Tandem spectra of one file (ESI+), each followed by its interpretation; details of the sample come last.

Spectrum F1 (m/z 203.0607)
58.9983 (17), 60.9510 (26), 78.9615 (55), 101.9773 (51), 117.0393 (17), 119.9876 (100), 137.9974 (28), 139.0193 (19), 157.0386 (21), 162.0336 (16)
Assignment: No confident formula. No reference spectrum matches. RT = 358 s Collision energy 40.

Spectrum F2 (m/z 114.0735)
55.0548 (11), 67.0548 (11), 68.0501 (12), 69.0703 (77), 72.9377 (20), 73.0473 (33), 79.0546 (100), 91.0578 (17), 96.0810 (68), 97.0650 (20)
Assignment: No confident formula. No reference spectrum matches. The spectrum may be mixed. RT = 358 s Collision energy 40.

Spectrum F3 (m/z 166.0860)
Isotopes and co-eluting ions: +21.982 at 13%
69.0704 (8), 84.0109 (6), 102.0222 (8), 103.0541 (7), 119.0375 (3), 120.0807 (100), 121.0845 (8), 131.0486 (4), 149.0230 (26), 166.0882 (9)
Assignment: [M+H]+ of C9H11NO2; best candidate, uncertain: Phenylalanine, NC(Cc1ccccc1)C(=O)O. (p = 0.65). RT = 358 s Collision energy 40.
Peak assignments: 69.0704 C5H9+ (C4H3NO2 lost); 103.0541 C8H7+ (CH5NO2 lost); 120.0807 C8H10N+ (CH2O2 lost); 166.0882 precursor
Structure candidates for C9H11NO2 [M+H]+, most likely first: Phenylalanine, NC(Cc1ccccc1)C(=O)O, p=0.65; something else, p=0.35

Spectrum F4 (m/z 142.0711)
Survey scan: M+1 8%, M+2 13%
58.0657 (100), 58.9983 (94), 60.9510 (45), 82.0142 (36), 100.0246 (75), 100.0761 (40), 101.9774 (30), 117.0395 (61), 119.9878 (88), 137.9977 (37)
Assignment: Neutral losses: C3H6 to 100.0246. No confident formula. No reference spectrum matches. RT = 358 s Collision energy 40.

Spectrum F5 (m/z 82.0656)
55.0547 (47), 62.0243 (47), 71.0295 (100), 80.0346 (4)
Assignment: Neutral losses: HCN to 55.0547. Fragments with one fitting formula: 55.0547 C4H7+. No confident formula. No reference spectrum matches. The spectrum may be mixed. RT = 358 s Collision energy 40.

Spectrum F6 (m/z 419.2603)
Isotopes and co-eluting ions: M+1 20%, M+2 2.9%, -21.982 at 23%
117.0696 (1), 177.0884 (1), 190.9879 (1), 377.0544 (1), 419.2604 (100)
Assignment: The ion is C19H40NaO8+. This ion alone may not settle the call. RT = 358 s Collision energy 40.

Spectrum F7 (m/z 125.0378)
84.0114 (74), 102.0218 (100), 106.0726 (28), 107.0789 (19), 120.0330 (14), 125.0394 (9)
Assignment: Reads as calcium adduct ion (CaC4H9N2+). (p = 0.61). RT = 358 s Collision energy 40.

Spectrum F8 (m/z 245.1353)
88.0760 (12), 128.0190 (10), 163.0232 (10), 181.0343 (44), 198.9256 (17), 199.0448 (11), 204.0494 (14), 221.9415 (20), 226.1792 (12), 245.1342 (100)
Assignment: No confident formula. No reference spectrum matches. The spectrum may be mixed. RT = 358 s Collision energy 40.

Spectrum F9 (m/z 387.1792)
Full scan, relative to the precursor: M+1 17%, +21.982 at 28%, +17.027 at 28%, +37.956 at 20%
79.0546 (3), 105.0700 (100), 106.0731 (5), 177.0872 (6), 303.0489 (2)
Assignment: [M+H]+ of C22H26O6; best candidate, uncertain: Cc1ccc(C2OC3COC(c4ccc(C)cc4)OC3C(C(O)CO)O2)cc1. (p = 0.59). RT = 358 s Collision energy 40.
Peak assignments: 105.0700 C8H9+
Structure candidates for C22H26O6 [M+H]+, most likely first: Cc1ccc(C2OC3COC(c4ccc(C)cc4)OC3C(C(O)CO)O2)cc1, p=0.59; something else, p=0.41

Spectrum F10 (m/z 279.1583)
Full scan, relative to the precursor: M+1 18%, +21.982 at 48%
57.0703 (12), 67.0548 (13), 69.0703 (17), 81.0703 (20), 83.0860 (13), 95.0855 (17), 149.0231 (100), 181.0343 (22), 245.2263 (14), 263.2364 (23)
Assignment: Ion C16H23O4+, likely [M+H]+ of C16H22O4; structure open. Class: Benzene and substituted derivatives. (p = 1.00). RT = 358 s Collision energy 40.
Peak assignments: 57.0703 C4H9+; 67.0548 C5H7+; 69.0703 C5H9+; 81.0703 C6H9+ (C10H14O4 lost); 83.0860 C6H11+ (C10H12O4 lost); 95.0855 C7H11+ (C9H12O4 lost); 149.0231 C8H5O3+ (C8H18O lost)
Structure candidates for C16H22O4 [M+H]+, most likely first: Dibutyl phthalate, CCCCOC(=O)c1ccccc1C(=O)OCCCC, p=0.30; Diisobutyl phthalate, CC(C)COC(=O)c1ccccc1C(=O)OCC(C)C, p=0.06; Di-tert-butyl phthalate, CC(C)(C)OC(=O)c1ccccc1C(=O)OC(C)(C)C, p=0.04; something else, p=0.60

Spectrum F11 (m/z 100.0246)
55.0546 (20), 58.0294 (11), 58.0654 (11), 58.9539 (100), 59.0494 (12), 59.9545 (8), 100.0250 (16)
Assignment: No confident formula. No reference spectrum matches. The spectrum may be mixed. RT = 358 s Collision energy 40.

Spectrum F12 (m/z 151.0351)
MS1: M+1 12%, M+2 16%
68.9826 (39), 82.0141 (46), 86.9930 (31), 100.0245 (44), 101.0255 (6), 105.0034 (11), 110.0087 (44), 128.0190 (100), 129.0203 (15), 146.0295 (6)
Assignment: Reads as magnesium adduct ion (MgC5H7N2O2+). (p = 0.79). RT = 359 s Collision energy 40.

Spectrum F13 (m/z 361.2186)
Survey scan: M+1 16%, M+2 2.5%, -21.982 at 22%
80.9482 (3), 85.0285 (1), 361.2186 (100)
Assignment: The ion is C16H34NaO7+. This ion alone may not settle the call. RT = 359 s Collision energy 40.

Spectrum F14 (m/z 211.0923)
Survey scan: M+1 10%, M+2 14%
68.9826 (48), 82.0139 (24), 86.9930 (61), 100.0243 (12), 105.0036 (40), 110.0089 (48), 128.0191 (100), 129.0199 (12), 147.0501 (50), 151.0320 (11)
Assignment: No confident formula. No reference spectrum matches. RT = 359 s Collision energy 40.

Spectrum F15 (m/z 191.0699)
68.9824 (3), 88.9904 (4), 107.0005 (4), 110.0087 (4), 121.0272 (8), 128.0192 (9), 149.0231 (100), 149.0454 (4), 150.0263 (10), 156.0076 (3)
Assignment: Best ion formula, uncertain: C11H11O3+. (p = 0.81). RT = 359 s Collision energy 40.
Peak assignments: 149.0231 C8H5O3+ (C3H6 lost)
Structure candidates for C11H12O4 [M+H-H2O]+, most likely first: 2-propoxycarbonylbenzoic acid, CCCOC(=O)c1ccccc1C(=O)O, p=0.49; something else, p=0.51

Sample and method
Sample origin: Homo sapiens
MS platform: Thermo Orbitrap Exploris 120
Preparation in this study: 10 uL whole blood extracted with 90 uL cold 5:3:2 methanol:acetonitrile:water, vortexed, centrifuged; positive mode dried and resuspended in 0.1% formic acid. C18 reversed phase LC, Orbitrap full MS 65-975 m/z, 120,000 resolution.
Sample: method: positive ion mode, C18; material: whole blood; chromatography: Reversed phase; ACQUITY UPLC BEH C18 (100 x 2.1mm,1.7um)
Title: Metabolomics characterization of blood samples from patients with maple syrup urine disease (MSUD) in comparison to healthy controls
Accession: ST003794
